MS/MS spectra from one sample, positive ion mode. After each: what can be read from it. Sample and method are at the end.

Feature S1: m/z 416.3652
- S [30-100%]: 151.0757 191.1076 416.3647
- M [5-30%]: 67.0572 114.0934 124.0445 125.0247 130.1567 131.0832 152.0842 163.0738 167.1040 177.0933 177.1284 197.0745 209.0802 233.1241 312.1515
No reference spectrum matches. Formula candidates: C24H51NO2P+ (score 0.11, explains 45%). RT 11.0 min.

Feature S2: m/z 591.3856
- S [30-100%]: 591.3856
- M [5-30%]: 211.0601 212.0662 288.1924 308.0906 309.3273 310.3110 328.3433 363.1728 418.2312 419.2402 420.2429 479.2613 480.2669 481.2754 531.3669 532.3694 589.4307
Best ion formula, uncertain: C32H56NaO8+. RT 10.2 min.

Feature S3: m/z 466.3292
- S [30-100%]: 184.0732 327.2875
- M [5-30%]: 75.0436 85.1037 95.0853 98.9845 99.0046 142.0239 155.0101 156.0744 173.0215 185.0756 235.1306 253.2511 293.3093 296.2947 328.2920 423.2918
Probably LPE O-18:1, C23H48NO6P, as [M+H]+. RT 6.9 min.
Peak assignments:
- 75.0436: C3H7O2+
- 95.0853: C7H11+
- 98.9845: H4O4P+
- 155.0101: C3H8O5P+
- 173.0215: C3H10O6P+
- 184.0732: C5H15NO4P+
- 253.2511: C17H33O+
- 296.2947: C19H38NO+
- 327.2875: C20H39O3+

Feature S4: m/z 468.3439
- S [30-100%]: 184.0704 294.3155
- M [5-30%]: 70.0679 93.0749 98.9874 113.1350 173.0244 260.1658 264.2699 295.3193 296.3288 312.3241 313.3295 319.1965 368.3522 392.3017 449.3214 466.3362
Likely formula C23H50NO6P ([M+H]+, ion C23H51NO6P+). RT 7.5 min.
Peak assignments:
- 294.3155: C20H40N+
- 312.3241: C20H42NO+
- 368.3522: C23H46NO2+ (H5O4P lost)

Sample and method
Instrument: impact
Setting: static 24-well plate, 37 C
Run type: medium control
Time: 72 h
Medium: Romling artificial sputum medium
Data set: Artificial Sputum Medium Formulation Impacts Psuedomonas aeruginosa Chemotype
Tags: artificial sputum medium, ASM, Biofilm
Accession: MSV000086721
